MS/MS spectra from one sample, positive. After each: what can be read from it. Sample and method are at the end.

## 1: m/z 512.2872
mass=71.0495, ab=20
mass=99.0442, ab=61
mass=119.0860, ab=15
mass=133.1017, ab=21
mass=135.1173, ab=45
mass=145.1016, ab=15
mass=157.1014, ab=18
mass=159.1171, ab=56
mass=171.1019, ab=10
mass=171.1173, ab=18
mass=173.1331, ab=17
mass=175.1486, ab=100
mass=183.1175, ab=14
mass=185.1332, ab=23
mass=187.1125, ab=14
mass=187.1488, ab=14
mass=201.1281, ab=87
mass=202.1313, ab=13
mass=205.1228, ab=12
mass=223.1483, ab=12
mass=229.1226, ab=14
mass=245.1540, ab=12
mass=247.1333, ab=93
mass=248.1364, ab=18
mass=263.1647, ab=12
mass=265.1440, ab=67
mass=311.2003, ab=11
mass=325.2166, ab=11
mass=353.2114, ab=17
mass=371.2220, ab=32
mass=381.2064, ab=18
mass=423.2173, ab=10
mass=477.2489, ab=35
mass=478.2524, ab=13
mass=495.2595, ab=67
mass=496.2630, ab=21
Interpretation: Small ions: 173.1331 C13H17+, 171.1173 C13H15+, 171.1019 C9H15O3+, 159.1171 C12H15+, 157.1014 C12H13+, 145.1016 C11H13+, 135.1173 C10H15+, 133.1017 C10H13+, 119.0860 C9H11+, 99.0442 C5H7O2+, 71.0495 C4H7O+. Candidate ion formulas, none certain: C26H42NO9+, score 0.31. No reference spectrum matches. Retention time: 199 s.

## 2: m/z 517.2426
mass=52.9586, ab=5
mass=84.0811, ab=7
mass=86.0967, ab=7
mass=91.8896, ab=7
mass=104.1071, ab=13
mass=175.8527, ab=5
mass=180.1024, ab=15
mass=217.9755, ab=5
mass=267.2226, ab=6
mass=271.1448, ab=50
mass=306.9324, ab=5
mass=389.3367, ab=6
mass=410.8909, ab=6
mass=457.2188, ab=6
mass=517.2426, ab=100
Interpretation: Small ions: 104.1071 C5H14NO+, 86.0967 C5H12N+, 84.0811 C5H10N+. Possible markers: 104.1071 (choline). No confident formula. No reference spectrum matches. Retention time: 200 s.

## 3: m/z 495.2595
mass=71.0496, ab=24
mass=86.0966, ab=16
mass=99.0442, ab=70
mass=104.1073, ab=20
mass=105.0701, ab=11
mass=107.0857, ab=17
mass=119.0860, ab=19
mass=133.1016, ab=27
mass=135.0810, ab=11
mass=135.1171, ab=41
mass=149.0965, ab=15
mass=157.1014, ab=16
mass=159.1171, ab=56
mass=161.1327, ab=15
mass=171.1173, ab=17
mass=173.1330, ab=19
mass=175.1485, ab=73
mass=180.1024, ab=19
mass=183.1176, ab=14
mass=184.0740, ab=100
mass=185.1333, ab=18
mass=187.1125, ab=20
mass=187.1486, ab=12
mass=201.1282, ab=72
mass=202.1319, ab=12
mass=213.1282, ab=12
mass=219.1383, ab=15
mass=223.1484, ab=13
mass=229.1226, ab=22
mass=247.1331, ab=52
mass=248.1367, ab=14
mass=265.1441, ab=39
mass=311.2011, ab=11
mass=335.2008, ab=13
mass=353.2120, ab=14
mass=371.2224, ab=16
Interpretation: Small ions: 173.1330 C13H17+, 171.1173 C13H15+, 161.1327 C12H17+, 159.1171 C12H15+, 157.1014 C12H13+, 149.0965 C10H13O+, 135.1171 C10H15+, 135.0810 C9H11O+, 133.1016 C10H13+, 119.0860 C9H11+, 107.0857 C8H11+, 105.0701 C8H9+, 104.1073 C5H14NO+, 99.0442 C5H7O2+, 86.0966 C5H12N+, 71.0496 C4H7O+. Possible markers: 104.1073 (choline). No confident formula. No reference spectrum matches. Retention time: 199 s.

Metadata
Sample origin: Homo sapiens
Acquired on: Q Exactive
Preparation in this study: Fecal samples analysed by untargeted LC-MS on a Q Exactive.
Material: feces
Clinical group: inflammatory bowel disease
Project: IBD Stool Samples Metabolomics
MassIVE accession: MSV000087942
